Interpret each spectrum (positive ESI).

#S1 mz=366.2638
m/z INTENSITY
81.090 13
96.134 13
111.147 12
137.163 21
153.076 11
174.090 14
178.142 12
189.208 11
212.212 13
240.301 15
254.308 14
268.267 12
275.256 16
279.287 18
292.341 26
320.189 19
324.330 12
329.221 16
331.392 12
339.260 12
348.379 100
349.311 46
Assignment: Ion formula probably C21H36NO4+. Much of the strong signal is not assigned to this ion. RT 3795 s.

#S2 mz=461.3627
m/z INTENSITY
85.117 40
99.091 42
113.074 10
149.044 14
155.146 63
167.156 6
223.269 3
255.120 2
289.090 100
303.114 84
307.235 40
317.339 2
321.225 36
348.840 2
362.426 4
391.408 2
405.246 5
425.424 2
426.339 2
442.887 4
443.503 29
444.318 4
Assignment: The ion is C29H49O4+. This scan alone may not settle the call. Much of the strong signal is not assigned to this ion. RT 3798 s.

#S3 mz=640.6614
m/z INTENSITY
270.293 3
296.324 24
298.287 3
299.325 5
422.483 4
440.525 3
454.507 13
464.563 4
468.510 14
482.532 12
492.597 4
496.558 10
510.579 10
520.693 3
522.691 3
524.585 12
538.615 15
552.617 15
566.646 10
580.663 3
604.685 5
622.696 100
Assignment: Likely inorganic or metal-containing ion. RT 3802 s.

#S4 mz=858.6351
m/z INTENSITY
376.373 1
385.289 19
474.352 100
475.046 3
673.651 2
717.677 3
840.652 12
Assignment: The ion is C51H89NO7P+. This scan alone may not settle the call. RT 3803 s.

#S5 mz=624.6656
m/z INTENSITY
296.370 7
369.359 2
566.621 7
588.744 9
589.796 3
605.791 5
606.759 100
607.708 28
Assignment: The ion is C41H86NO2+. This scan alone may not settle the call. RT 3808 s.

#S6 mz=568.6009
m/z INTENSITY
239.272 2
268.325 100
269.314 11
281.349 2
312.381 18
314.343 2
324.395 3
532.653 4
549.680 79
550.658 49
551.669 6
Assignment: Ion formula probably C37H78NO2+. This scan alone may not settle the call. RT 3809 s.

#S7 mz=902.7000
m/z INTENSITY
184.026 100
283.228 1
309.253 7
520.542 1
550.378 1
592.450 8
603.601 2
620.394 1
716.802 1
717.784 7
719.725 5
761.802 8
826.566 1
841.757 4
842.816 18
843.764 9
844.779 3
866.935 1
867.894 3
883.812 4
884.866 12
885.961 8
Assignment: Ion formula probably C54H97NO7P+. This scan alone may not settle the call. RT 3813 s.

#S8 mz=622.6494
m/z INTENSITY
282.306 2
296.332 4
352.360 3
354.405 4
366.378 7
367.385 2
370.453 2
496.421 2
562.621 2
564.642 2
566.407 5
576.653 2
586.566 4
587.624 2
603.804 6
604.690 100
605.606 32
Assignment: Ion formula probably C41H84NO2+. This scan alone may not settle the call. RT 3814 s.

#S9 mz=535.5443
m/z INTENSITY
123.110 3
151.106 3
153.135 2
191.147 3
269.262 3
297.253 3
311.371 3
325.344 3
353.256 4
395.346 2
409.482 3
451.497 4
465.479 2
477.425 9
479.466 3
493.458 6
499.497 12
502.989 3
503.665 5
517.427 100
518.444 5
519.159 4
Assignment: Ion formula probably C36H71O2+. This scan alone may not settle the call. Much of the strong signal is not assigned to this ion. RT 3815 s.

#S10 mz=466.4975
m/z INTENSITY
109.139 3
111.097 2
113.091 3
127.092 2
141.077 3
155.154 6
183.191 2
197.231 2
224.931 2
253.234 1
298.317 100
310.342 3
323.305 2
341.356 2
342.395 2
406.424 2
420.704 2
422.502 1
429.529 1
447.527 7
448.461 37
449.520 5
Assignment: Ion formula probably C31H64NO+. This scan alone may not settle the call. Much of the strong signal is not assigned to this ion. RT 3816 s.

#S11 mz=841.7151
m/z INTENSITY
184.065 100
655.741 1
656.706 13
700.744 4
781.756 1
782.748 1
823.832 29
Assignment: Tentatively the lipid SM 44:2;O2 (C49H97N2O6P, [M+H]+). This scan alone may not settle the call. RT 3817 s.

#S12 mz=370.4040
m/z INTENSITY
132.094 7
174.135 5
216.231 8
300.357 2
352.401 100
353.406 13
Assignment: Ion formula probably C24H52NO+. RT 3818 s.

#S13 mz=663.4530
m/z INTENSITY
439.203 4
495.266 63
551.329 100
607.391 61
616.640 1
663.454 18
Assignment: Precursor loses C4H8 to 607.391. Peaks explained: 551.329 C34H48O4P+, 495.266 C30H40O4P+. [M+H]+ of C42H63O4P; probably Tris(2,4-di-tert-butylphenyl)phosphate, CC(C)(C)c1ccc(OP(=O)(Oc2ccc(C(C)(C)C)cc2C(C)(C)C)Oc2ccc(C(C)(C)C)cc2C(C)(C)C)c(C(C)(C)C)c1 or a near isomer. Class: Organic phosphoric acids and derivatives. RT 3821 s.
Structure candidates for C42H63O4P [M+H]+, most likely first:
  Tris(2,4-di-tert-butylphenyl)phosphate, CC(C)(C)c1ccc(OP(=O)(Oc2ccc(C(C)(C)C)cc2C(C)(C)C)Oc2ccc(C(C)(C)C)cc2C(C)(C)C)c(C(C)(C)C)c1: 0.40
  tris(3,5-ditert-butylphenyl) phosphate, CC(C)(C)c1cc(OP(=O)(Oc2cc(C(C)(C)C)cc(C(C)(C)C)c2)Oc2cc(C(C)(C)C)cc(C(C)(C)C)c2)cc(C(C)(C)C)c1: 0.04
  something else: 0.56

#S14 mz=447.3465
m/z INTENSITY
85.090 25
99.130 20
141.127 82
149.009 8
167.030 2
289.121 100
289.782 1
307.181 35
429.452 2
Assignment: Ion formula probably C28H47O4+. Much of the strong signal is not assigned to this ion. RT 3829 s.

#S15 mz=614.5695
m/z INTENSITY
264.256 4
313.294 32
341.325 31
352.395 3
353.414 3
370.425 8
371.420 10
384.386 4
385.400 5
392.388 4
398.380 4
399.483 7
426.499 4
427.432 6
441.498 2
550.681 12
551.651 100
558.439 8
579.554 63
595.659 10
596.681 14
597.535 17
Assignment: Ion formula probably C37H76NO5+. This scan alone may not settle the call. RT 3847 s.

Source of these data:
Sample origin: Homo sapiens
Acquired on: LTQ Orbitrap Velos
Preparation in this study: MPLEx chloroform/methanol extraction, lipid (organic) phase analysed by LC-MS/MS on LTQ Orbitrap Velos, HSS T3 column, positive mode.
Material: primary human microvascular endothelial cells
Time: 24 h
Treatment: mock infection
Extract: MPLEx chloroform phase (lipids)
Method: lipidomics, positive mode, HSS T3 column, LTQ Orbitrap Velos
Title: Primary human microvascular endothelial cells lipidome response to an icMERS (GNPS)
